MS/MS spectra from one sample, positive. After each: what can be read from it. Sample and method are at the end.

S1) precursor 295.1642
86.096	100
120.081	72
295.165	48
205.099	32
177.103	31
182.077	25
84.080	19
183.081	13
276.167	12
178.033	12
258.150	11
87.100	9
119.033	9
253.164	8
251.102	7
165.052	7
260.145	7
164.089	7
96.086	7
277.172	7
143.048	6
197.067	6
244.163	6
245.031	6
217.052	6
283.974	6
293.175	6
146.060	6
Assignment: Best ion formula, uncertain: C15H23N2O4+. It comes off at 2.0 min.

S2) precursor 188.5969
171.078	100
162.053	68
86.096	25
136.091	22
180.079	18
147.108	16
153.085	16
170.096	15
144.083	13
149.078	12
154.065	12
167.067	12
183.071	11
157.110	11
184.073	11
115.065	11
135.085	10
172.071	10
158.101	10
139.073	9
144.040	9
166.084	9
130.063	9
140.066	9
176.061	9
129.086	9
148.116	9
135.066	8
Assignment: Not annotated. It comes off at 2.0 min.

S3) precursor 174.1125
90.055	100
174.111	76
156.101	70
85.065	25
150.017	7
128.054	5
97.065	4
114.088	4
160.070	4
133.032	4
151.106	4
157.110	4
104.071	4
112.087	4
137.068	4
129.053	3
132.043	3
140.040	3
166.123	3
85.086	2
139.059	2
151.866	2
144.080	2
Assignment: Mass differences fit H2O to 156.101. Likely formula C8H15NO3 ([M+H]+, ion C8H16NO3+). This scan alone may not settle the call. It comes off at 2.0 min.

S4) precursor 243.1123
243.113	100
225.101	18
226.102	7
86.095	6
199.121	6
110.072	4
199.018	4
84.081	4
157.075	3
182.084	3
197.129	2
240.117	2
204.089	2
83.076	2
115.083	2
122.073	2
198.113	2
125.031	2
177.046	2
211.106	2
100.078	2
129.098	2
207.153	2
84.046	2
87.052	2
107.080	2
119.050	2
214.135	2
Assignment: Mass differences fit H2O to 225.101. Likely formula C14H14N2O2 ([M+H]+, ion C14H15N2O2+). It comes off at 1.9 min.

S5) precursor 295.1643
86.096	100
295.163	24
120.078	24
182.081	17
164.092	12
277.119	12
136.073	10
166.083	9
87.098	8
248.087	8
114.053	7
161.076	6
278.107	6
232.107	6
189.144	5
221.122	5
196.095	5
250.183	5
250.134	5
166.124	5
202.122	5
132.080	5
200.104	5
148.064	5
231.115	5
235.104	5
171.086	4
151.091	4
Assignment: Tentatively H-Leu-Tyr-OH, CC(C)CC(N)C(=O)NC(Cc1ccc(O)cc1)C(=O)O or a related isomer (C15H22N2O4, [M+H]+). Class: Carboxylic acids and derivatives. It comes off at 1.9 min.
Chance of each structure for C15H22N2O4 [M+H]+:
- H-Leu-Tyr-OH, CC(C)CC(N)C(=O)NC(Cc1ccc(O)cc1)C(=O)O 22%
- Ile-Tyr, CCC(C)C(N)C(=O)NC(Cc1ccc(O)cc1)C(=O)O 6%
- none of these 72%

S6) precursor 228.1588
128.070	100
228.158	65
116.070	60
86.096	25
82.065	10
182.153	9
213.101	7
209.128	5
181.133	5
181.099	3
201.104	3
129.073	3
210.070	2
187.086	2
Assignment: Likely formula C12H21NO3 ([M+H]+, ion C12H22NO3+). Class: Carboxylic acids and derivatives. It comes off at 2.0 min.

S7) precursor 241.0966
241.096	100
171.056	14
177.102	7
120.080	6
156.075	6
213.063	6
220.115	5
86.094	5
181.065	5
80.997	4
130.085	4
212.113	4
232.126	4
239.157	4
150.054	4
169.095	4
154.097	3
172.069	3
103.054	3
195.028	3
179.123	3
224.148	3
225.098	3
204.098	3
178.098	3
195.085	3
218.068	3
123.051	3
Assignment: Best ion formula, uncertain: C14H13N2O2+. It comes off at 2.1 min.

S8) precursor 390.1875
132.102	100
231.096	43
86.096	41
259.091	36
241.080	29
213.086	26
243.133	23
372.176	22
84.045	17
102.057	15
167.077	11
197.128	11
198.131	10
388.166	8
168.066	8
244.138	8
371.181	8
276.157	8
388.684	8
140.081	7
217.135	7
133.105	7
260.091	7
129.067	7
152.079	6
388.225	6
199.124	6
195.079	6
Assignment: Mass differences fit H2O to 372.176. Likely formula C16H27N3O8 ([M+H]+, ion C16H28N3O8+). This scan alone may not settle the call. It comes off at 2.0 min.
Chance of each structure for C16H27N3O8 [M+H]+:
- Glu-Glu-Ile, CCC(C)C(NC(=O)C(CCC(=O)O)NC(=O)C(N)CCC(=O)O)C(=O)O 13%
- Glu-Glu-Leu, CC(C)CC(NC(=O)C(CCC(=O)O)NC(=O)C(N)CCC(=O)O)C(=O)O 10%
- none of these 77%

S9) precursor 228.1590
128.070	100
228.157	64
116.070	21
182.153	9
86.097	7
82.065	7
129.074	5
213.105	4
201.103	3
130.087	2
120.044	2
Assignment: Small ions: 116.070 C5H10NO2+, 82.065 C5H8N+. Tentative formulas, best first: C12H22NO3+ (49% of fragment height). If right, neutral C12H21NO3, [M+H]+. It comes off at 2.0 min.

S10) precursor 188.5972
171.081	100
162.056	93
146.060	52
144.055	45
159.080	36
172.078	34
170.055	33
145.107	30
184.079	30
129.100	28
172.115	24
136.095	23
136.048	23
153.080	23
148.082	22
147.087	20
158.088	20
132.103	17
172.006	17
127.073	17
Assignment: No annotation. It comes off at 1.9 min.

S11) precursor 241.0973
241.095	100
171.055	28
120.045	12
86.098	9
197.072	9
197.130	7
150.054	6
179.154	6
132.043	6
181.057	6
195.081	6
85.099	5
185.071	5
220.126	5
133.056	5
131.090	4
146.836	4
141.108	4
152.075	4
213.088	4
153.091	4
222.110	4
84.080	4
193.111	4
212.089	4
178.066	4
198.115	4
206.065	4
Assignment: Best ion formula, uncertain: C14H13N2O2+. It comes off at 2.1 min.

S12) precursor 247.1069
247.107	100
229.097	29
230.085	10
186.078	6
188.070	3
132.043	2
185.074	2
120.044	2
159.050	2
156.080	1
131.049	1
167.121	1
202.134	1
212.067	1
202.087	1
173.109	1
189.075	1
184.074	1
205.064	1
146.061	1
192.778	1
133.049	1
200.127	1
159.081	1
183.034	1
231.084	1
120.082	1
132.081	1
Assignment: Mass differences fit H2O to 229.097. Likely formula C13H14N2O3 ([M+H]+, ion C13H15N2O3+). It comes off at 2.0 min.

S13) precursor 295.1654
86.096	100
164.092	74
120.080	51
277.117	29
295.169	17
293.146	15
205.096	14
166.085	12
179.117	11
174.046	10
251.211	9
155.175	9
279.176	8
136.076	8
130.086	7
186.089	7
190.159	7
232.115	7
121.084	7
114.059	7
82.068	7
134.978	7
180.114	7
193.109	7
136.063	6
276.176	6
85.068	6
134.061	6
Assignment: Tentatively H-Leu-Tyr-OH, CC(C)CC(N)C(=O)NC(Cc1ccc(O)cc1)C(=O)O or a related isomer (C15H22N2O4, [M+H]+). This scan alone may not settle the call. It comes off at 1.9 min.
Chance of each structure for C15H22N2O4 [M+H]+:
- H-Leu-Tyr-OH, CC(C)CC(N)C(=O)NC(Cc1ccc(O)cc1)C(=O)O 17%
- Ile-Tyr, CCC(C)C(N)C(=O)NC(Cc1ccc(O)cc1)C(=O)O 5%
- none of these 78%

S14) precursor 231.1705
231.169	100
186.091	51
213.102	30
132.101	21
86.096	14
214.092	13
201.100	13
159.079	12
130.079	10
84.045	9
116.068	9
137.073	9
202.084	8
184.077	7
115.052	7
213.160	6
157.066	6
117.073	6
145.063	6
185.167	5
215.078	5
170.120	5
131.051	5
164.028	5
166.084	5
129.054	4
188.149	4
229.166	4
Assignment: Mass differences fit H2O to 213.160. Composition C11H23N2O3+; not identified further. This scan alone may not settle the call. It comes off at 2.0 min.

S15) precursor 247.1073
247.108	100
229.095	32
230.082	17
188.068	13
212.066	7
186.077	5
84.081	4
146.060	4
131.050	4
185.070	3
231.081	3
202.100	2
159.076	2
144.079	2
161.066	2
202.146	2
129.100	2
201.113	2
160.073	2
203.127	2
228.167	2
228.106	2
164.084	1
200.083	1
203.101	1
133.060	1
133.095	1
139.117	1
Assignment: Mass differences fit H2O to 229.095. Best ion formula, uncertain: C13H15N2O3+. It comes off at 2.0 min.

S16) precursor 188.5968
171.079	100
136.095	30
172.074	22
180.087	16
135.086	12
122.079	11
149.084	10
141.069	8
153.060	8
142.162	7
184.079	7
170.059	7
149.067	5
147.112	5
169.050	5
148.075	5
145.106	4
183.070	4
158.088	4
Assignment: Not annotated. It comes off at 2.0 min.

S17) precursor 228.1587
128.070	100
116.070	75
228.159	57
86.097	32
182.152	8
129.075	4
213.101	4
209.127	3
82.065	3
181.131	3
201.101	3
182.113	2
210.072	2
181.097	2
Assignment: Likely formula C12H21NO3 ([M+H]+, ion C12H22NO3+). Class: Carboxylic acids and derivatives. It comes off at 2.0 min.

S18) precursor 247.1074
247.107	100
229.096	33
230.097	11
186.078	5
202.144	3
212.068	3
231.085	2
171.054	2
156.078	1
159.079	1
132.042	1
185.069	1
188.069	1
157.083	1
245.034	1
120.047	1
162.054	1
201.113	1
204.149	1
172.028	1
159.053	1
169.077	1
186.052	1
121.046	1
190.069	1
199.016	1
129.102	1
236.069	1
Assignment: Mass differences fit H2O to 229.096. Likely formula C13H14N2O3 ([M+H]+, ion C13H15N2O3+). It comes off at 2.0 min.

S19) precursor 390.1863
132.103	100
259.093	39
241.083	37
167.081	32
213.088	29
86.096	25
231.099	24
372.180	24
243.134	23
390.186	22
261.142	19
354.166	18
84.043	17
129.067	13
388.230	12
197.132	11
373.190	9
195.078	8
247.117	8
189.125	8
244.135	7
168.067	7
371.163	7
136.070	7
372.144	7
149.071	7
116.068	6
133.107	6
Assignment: Mass differences fit 2 H2O to 354.166, C5H7NO3 to 261.142. Best ion formula, uncertain: C16H28N3O8+. It comes off at 2.0 min.
Chance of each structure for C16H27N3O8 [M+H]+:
- Glu-Glu-Leu, CC(C)CC(NC(=O)C(CCC(=O)O)NC(=O)C(N)CCC(=O)O)C(=O)O 19%
- Glu-Glu-Ile, CCC(C)C(NC(=O)C(CCC(=O)O)NC(=O)C(N)CCC(=O)O)C(=O)O 15%
- none of these 66%

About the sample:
Sample origin: Homo sapiens
Mass spectrometer: maXis
Preparation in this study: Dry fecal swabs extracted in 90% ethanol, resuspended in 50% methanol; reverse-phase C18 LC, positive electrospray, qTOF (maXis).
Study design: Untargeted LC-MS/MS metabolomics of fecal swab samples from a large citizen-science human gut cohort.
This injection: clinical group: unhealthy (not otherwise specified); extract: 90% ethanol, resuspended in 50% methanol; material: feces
Dataset: AmericanGut3K dataset
